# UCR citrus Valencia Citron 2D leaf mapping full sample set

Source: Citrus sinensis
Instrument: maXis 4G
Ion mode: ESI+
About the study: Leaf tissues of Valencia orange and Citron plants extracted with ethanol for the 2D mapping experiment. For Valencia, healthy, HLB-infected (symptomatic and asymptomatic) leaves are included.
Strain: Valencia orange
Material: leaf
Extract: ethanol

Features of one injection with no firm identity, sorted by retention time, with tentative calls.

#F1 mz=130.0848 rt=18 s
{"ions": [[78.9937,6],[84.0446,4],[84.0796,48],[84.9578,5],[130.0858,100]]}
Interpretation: Ion C6H12NO2+, likely [M+H]+ of C6H11NO2; structure open. Estimated probability 0.78.
Annotated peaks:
- 130.0858 C6H12NO2+ (precursor)
- 84.0796 C5H10N+
- 84.0446 C4H6NO+

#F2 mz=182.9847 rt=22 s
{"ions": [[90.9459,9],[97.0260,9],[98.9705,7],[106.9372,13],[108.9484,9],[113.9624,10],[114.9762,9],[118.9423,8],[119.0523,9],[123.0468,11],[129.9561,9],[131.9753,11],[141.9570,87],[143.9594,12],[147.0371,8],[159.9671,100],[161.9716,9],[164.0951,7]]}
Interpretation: Likely inorganic or metal-containing ion. A better scan would help confirm this. Estimated probability 0.78.

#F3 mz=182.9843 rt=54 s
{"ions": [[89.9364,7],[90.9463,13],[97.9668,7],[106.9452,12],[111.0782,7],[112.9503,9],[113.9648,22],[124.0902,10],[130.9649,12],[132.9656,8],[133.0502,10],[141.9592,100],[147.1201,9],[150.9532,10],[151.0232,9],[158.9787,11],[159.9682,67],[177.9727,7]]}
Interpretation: Likely inorganic or metal-containing ion. Estimated probability 0.80.

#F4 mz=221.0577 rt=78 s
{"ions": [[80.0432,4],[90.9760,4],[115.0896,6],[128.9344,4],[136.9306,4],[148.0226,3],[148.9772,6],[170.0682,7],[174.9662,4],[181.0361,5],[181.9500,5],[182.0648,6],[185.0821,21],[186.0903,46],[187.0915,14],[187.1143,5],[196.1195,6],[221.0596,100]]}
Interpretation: Ion C10H10ClN4+, likely [M+H]+ of C10H9ClN4; structure open. A better scan would help confirm this. Estimated probability 0.86.
Annotated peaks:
- 221.0596 C10H10ClN4+ (precursor)
- 185.0821 C10H9N4+
Candidates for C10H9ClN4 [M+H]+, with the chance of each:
- 4-N-(5-chloropyrimidin-2-yl)benzene-1,4-diamine, Nc1ccc(Nc2ncc(Cl)cn2)cc1 (0.24)
- Nc1ccc(Nc2nccc(Cl)n2)cc1 (in silico) (0.11)
- 4-N-(6-chloropyridazin-3-yl)benzene-1,4-diamine, Nc1ccc(Nc2ccc(Cl)nn2)cc1 (0.03)
- something else (0.62)

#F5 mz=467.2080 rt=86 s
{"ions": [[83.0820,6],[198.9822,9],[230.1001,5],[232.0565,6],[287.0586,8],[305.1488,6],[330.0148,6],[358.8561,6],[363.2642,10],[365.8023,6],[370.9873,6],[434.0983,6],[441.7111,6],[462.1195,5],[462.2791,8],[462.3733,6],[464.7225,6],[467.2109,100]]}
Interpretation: The ion is C18H36NaO12+. This ion alone may not settle the call.

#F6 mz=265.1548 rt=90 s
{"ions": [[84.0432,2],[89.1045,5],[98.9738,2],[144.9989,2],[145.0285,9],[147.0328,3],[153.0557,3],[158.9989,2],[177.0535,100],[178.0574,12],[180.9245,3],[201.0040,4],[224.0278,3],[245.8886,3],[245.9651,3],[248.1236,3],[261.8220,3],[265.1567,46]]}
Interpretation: [M+H]+ of C14H20N2O3, probably Feruloylputrescine, COc1cc(C=CC(=O)NCCCCN)ccc1O. Likely class: Cinnamic acids and derivatives. A better scan would help confirm this. Estimated probability 0.74.
Annotated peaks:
- 265.1567 C14H21N2O3+ (precursor)
- 177.0535 C10H9O3+ feruloyl acylium
- 145.0285 C9H5O2+
Candidates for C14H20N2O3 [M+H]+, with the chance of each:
- Feruloylputrescine, COc1cc(C=CC(=O)NCCCCN)ccc1O (0.74)
- something else (0.26)

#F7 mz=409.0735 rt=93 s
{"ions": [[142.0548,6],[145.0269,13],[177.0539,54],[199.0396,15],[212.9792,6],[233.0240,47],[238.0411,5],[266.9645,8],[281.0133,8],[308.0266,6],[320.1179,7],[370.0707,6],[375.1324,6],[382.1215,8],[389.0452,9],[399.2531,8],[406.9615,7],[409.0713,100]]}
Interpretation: Best ion formula, uncertain: C16H18NaO11+. Estimated probability 0.57.
Annotated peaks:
- 409.0713 C16H18NaO11+ (precursor)
- 281.0133 C8H9O11+
- 199.0396 C12H7O3+
- 177.0539 C10H9O3+
Candidates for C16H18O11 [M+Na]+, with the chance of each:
- O-Feruloylgalactaric acid, COc1cc(C=CC(=O)OC(C(=O)O)C(O)C(O)C(O)C(=O)O)ccc1O (0.20)
- something else (0.80)

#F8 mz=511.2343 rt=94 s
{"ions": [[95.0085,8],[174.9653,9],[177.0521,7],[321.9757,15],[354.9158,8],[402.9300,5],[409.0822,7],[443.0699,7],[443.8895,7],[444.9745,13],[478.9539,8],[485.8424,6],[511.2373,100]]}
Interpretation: Best ion formula, uncertain: C20H40NaO13+. This ion alone may not settle the call.

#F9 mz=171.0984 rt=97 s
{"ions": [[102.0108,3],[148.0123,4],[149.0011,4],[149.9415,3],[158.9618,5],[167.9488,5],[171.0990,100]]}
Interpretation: The ion is C7H16NaO3+. This ion alone may not settle the call.

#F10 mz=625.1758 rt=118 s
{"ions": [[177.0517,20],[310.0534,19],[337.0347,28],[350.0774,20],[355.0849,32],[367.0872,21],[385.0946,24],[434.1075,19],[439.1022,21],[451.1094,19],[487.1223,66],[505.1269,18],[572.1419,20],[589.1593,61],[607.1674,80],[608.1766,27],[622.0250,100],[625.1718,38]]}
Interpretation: The ion is C28H33O16+. Estimated probability 0.96.
Annotated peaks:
- 625.1718 C28H33O16+ (precursor)
- 607.1674 C28H31O15+
- 487.1223 C24H23O11+
- 451.1094 C17H23O14+
- 385.0946 C13H21O13+
- 367.0872 C13H19O12+
- 355.0849 C12H19O12+

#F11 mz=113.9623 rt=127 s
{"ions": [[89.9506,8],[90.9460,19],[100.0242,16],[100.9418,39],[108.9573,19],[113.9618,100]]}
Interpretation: Probably not a sample metabolite as such: iron adduct ion, FeC2H4NO+. A better scan would help confirm this. Estimated probability 0.88.

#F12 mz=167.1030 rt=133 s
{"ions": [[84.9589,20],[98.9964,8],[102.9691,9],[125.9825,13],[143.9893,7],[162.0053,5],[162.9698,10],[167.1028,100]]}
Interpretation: Best ion formula, uncertain: C6H11N6+. A better scan would help confirm this.

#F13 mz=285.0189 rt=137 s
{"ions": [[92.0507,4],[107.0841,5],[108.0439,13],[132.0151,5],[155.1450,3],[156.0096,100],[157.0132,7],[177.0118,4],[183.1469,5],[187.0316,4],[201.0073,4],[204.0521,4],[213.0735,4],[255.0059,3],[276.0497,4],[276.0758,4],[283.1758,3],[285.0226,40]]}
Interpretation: Tentatively Sulfachloropyridazine, Nc1ccc(S(=O)(=O)Nc2ccc(Cl)nn2)cc1 (C10H9ClN4O2S, [M+H]+). Likely class: Benzene and substituted derivatives. Estimated probability 0.56.
Annotated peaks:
- 285.0226 C10H10ClN4O2S+ (precursor)
- 108.0439 C6H6NO+
Candidates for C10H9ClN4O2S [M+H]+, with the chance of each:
- Sulfachloropyridazine, Nc1ccc(S(=O)(=O)Nc2ccc(Cl)nn2)cc1 (0.56)
- Sulfaclozine, Nc1ccc(S(=O)(=O)Nc2cncc(Cl)n2)cc1 (0.27)
- something else (0.17)

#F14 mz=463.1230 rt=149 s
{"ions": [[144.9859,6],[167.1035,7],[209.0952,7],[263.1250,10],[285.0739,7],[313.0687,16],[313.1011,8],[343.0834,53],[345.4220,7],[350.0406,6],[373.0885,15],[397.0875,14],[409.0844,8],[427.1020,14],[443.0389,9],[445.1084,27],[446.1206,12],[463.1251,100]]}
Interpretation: The ion is C22H23O11+.

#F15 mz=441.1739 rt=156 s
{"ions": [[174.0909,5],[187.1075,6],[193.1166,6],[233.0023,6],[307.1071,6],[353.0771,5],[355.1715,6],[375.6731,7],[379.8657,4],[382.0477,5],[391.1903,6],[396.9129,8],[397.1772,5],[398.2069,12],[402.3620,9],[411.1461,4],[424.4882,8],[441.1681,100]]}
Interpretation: Best ion formula, uncertain: C19H30NaO10+. A better scan would help confirm this.
